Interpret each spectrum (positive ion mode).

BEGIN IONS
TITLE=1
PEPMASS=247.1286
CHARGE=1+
84.044 100 C4H6NO+
72.081 93 C4H10N+
183.113 53 C9H15N2O2+ (CH2O2 + H2O lost)
70.065 40 C4H8N+
118.086 34 C5H12NO2+
86.096 16 C5H12N+
102.055 15 C4H8NO2+
56.049 9 C3H6N+
229.118 9 C10H17N2O4+ (H2O lost)
55.054 6 C4H7+
138.091 4 C8H12NO+
158.060 4 C10H8NO+ (H11NO4 lost)
86.005 3
155.116 3
END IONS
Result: Tentatively H-glu-val-oh, CC(C)C(NC(=O)C(N)CCC(=O)O)C(=O)O or a related isomer (C10H18N2O5, [M+H]+). Likely class: Carboxylic acids and derivatives. RT 565 s. Energy setting: 50.
Ranked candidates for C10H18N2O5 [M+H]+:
H-glu-val-oh, CC(C)C(NC(=O)C(N)CCC(=O)O)C(=O)O: 65%
gamma-glutamylvaline, CC(C)C(NC(=O)CCC(N)C(=O)O)C(=O)O: 4%
something else: 31%

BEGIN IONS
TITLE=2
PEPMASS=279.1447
96.081 100 C6H10N+
124.076 57 C7H10NO+
95.060 25 C5H7N2+
138.103 22 C7H12N3+
70.065 19 C4H8N+
84.044 16 C4H6NO+
56.049 10 C3H6N+
279.145 8 C13H19N4O3+ precursor
110.071 8 C5H8N3+
104.053 6
150.058 6
142.086 6 C7H12NO2+
182.092 5 C8H12N3O2+ (C5H7NO lost)
120.081 4 C8H10N+
167.082 4 C8H11N2O2+
96.045 4
61.010 3
213.087 3
133.032 3
68.049 3
102.055 2
156.076 2
130.050 2
86.096 2
126.091 2
94.065 2
136.087 2
98.096 2
54.034 2
79.054 2
69.070 1
END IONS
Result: Tentative composition C13H19N4O3+. RT 568 s. Energy setting: 50.
Ranked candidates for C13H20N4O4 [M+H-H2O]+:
O=C(O)C(Cc1cnc[nH]1)NCCN1CCCC1C(=O)O: 22%
something else: 78%

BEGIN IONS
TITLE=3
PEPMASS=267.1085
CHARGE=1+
110.071 100 C5H8N3+
84.044 35 C4H6NO+
221.103 28 C10H13N4O2+ (CH2O2 lost)
156.077 27 C6H10N3O2+
176.082 22 C9H10N3O+ (C2H5NO3 lost)
249.098 15 C11H13N4O3+ (H2O lost)
95.060 7 C5H7N2+
83.060 6 C4H7N2+
204.077 4 C10H10N3O2+ (CH5NO2 lost)
267.109 4 C11H15N4O4+ precursor
93.044 4
166.061 4
148.087 3
81.044 2
56.049 2
82.053 1
122.071 1
END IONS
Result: Tentatively O=C1CCC(C(=O)NC(Cc2cnc[nH]2)C(=O)O)N1 or a related isomer (C11H14N4O4, [M+H]+). Likely class: Carboxylic acids and derivatives. RT 569 s. Energy setting: 50.
Ranked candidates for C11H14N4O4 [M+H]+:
O=C1CCC(C(=O)NC(Cc2cnc[nH]2)C(=O)O)N1: 37%
something else: 63%

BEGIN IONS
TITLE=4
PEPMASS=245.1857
86.096 100 C5H12N+
70.065 44 C4H8N+
69.070 8 C5H9+
71.068 8
181.098 2
238.944 2
125.071 2
132.101 2
72.081 1
71.064 1
END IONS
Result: Tentatively H-Leu-Ile-OH, CCC(C)C(NC(=O)C(N)CC(C)C)C(=O)O or a related isomer (C12H24N2O3, [M+H]+). Likely class: Carboxylic acids and derivatives. RT 567 s. Energy setting: 50.

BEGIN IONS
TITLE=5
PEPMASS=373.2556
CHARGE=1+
70.065 100 C4H8N+
72.081 21 C4H10N+
373.254 18 C16H33N6O4+ precursor
211.156 17
112.087 16 C5H10N3+
274.187 13 C11H24N5O3+ (C5H9NO lost)
71.049 10 C4H7O+
60.056 10
169.134 8 C9H17N2O+
356.230 7
257.164 6
175.118 5 C6H15N4O2+
157.108 5 C6H13N4O+
115.087 5 C5H11N2O+
98.060 5 C5H8NO+
84.081 5 C5H10N+
217.155 4
140.082 4
76.965 3
275.186 3
295.772 2
END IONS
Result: Tentatively Arg-Val-Val, CC(C)C(NC(=O)C(NC(=O)C(N)CCCN=C(N)N)C(C)C)C(=O)O or a related isomer (C16H32N6O4, [M+H]+). RT 567 s. Energy setting: 50.
Ranked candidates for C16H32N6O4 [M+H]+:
Arg-Val-Val, CC(C)C(NC(=O)C(NC(=O)C(N)CCCN=C(N)N)C(C)C)C(=O)O: 50%
something else: 50%

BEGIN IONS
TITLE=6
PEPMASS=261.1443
84.044 100 C4H6NO+
56.049 53 C3H6N+
86.096 45 C5H12N+
104.053 33
167.081 31 C8H11N2O2+ (C3H10O3 lost)
150.058 31
133.032 22
61.011 21
213.086 14 C9H13N2O4+ (C2H8O lost)
130.049 8 C5H8NO3+
69.070 6 C5H9+
122.060 5 C7H8NO+
102.055 4 C4H8NO2+
87.026 4
70.065 3
148.061 3
195.077 2
213.063 2
94.065 2
84.081 2
74.060 2
86.052 2
139.087 2
139.049 2
END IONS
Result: Tentatively gamma-Glutamylleucine, CC(C)CC(NC(=O)CCC(N)C(=O)O)C(=O)O or a related isomer (C11H20N2O5, [M+H]+). Likely class: Carboxylic acids and derivatives. A better scan would help confirm this. The spectrum may be mixed. RT 566 s. Energy setting: 50.

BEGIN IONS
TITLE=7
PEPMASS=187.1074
70.065 100 C4H8N+
72.081 9 C4H10N+
44.049 6 C2H6N+
120.115 4
88.022 4
71.008 4
END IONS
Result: Tentatively Alanyl-proline, CC(N)C(=O)N1CCCC1C(=O)O or a related isomer (C8H14N2O3, [M+H]+). Likely class: Carboxylic acids and derivatives. RT 565 s. Energy setting: 50.
Ranked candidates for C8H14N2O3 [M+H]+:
Alanyl-proline, CC(N)C(=O)N1CCCC1C(=O)O: 61%
something else: 39%

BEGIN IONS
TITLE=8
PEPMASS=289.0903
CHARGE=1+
70.065 100 C4H8N+
152.032 63 C5H7NNaO3+
86.097 38 C5H12N+
135.982 36
258.893 35
END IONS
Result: Tentative composition C11H14N4NaO4+. RT 568 s. Energy setting: 50.
Ranked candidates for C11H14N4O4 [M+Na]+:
Forodesine, O=c1[nH]cnc2c(C3NC(CO)C(O)C3O)c[nH]c12: 14%
something else: 86%

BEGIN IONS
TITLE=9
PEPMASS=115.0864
70.065 100 C4H8N+ (CH3NO lost)
115.087 9 C5H11N2O+ precursor
97.076 2
97.973 2
END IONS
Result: The ion is C5H11N2O+. Likely class: Carboxylic acids and derivatives. RT 566 s. Energy setting: 50.
Ranked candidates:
Ornithine, NCCCC(N)C(=O)O as [M+H-H2O]+: 30%
prolinamide, NC(=O)C1CCCN1 as [M+H]+: 9%
3-aminopiperidin-2-one, NC1CCCNC1=O as [M+H]+: 4%
something else: 57%

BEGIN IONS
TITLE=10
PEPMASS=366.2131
70.065 100 C4H8N+
173.128 89 C8H17N2O2+
166.053 85 C11H6N2+•
110.071 85 C5H8N3+
74.024 83 C2H4NO2+
156.077 79 C6H10N3O2+
72.081 74 C4H10N+
56.049 45 C3H6N+
74.060 43 C3H8NO+
75.026 30
101.071 25 C4H9N2O+
128.107 22 C7H14NO+
149.027 20
84.044 15 C4H6NO+
183.149 13 C10H19N2O+
102.055 12 C4H8NO2+
86.096 11 C5H12N+
201.123 11 C9H17N2O3+
110.096 10 C7H12N+
129.102 9 C6H13N2O+
55.054 8 C4H7+
130.050 7 C5H8NO3+
58.065 7 C3H8N+
265.122 7
95.060 5 C5H7N2+
155.118 4 C8H15N2O+
83.060 4 C4H7N2+
269.161 4
112.076 3
112.112 3
73.040 3
93.045 2
166.083 2
84.081 2
251.150 2
69.070 2
END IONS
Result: Tentatively CCC(C)C(NC(=O)C1CCCN1)C(=O)NC(Cc1cnc[nH]1)C(=O)O or a related isomer (C17H27N5O4, [M+H]+). The spectrum may be mixed. RT 567 s. Energy setting: 50.
Ranked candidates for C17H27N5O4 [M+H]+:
CCC(C)C(NC(=O)C1CCCN1)C(=O)NC(Cc1cnc[nH]1)C(=O)O: 18%
CC(C)CC(NC(=O)C1CCCN1)C(=O)NC(Cc1cnc[nH]1)C(=O)O: 8%
something else: 74%

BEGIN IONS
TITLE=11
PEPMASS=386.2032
70.065 100 C4H8N+
187.107 28 C8H15N2O3+
127.086 23 C6H11N2O+
155.081 14 C7H11N2O2+
244.129 7 C10H18N3O4+
115.087 7 C5H11N2O+
175.119 5 C6H15N4O2+
71.068 5
143.082 4
86.096 3
325.151 2
84.081 2
128.071 2
60.056 2
116.071 2
62.051 2
END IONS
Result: Ion C16H28N5O6+, likely [M+H]+ of C16H27N5O6; structure open. Likely class: Polypeptides. RT 566 s. Energy setting: 50.
Ranked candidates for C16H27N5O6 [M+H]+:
CC(N)C(=O)NC(C)C(=O)NCC(=O)N1CCCC1C(=O)NC(C)C(=O)O (in silico): 17%
something else: 83%

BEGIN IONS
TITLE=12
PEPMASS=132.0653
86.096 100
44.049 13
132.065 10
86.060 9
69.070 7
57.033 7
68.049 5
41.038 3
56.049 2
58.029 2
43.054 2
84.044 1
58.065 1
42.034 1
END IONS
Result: The ion is C5H10NO3+. Much of the strong signal is not assigned to this ion. The spectrum may be mixed. RT 566 s. Energy setting: 50.

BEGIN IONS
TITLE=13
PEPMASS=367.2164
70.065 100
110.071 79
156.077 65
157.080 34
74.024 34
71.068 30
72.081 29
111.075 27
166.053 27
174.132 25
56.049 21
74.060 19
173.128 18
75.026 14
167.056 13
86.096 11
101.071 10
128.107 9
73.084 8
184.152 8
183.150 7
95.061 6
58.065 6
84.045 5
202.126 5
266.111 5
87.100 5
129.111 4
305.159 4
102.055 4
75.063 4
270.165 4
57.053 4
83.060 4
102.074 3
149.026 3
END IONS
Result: Tentatively CCC(C)C(NC(=O)C1CCCN1)C(=O)NC(Cc1cnc[nH]1)C(=O)O or a related isomer (C17H27N5O4, [M+H]+). The selected precursor is its M+1 isotope peak. The spectrum may be mixed. RT 565 s. Energy setting: 50.

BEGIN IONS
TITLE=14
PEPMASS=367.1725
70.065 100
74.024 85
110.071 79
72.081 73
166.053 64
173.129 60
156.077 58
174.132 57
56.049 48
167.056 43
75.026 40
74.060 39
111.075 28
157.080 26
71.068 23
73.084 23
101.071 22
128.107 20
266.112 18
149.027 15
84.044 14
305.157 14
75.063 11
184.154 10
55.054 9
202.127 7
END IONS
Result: Ion C14H28N3O6S+, likely [M+H]+ of C14H27N3O6S; structure open. Likely class: Polypeptides. The selected precursor is its M+1 isotope peak. RT 567 s. Energy setting: 50.

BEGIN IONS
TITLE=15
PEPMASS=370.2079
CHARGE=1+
110.071 100 C5H8N3+
122.071 22 C6H8N3+
239.113 19 C10H15N4O3+
167.092 17
195.086 14
74.060 9 C3H8NO+
156.077 9 C6H10N3O2+
95.060 8 C5H7N2+
83.061 7 C4H7N2+
269.162 7
166.061 6 C7H8N3O2+
222.087 6 C10H12N3O3+
150.067 6 C7H8N3O+
86.096 5 C5H12N+
70.065 5 C4H8N+
166.098 5 C8H12N3O+
93.045 4 C5H5N2+
84.044 4
223.156 4
204.078 3
257.124 3
81.045 3
98.097 3
56.049 3
109.064 3
108.056 3
211.120 2
181.902 2
END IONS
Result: Tentatively CCC(C)C(NC(=O)C(Cc1cnc[nH]1)NC(=O)C(N)C(C)O)C(=O)O or a related isomer (C16H27N5O5, [M+H]+). Likely class: Polypeptides. RT 567 s. Energy setting: 50.

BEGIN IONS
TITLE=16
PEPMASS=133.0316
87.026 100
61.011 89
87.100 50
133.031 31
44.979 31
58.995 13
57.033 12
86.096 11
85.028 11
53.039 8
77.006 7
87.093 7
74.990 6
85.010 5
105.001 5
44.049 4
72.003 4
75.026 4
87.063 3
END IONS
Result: Mass differences fit CH2O2 to 87.026. Low-mass fragments fit 85.028 C4H5O2+, 57.033 C3H5O+, 53.039 C4H5+. The spectrum may be mixed. RT 566 s. Energy setting: 50.

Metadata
Source: Escherichia coli
Instrument: Thermo Orbitrap Exploris 240
Time: 0 h
Dose: 4x MIC
Strain: clinical isolate
Material: culture supernatant
Study: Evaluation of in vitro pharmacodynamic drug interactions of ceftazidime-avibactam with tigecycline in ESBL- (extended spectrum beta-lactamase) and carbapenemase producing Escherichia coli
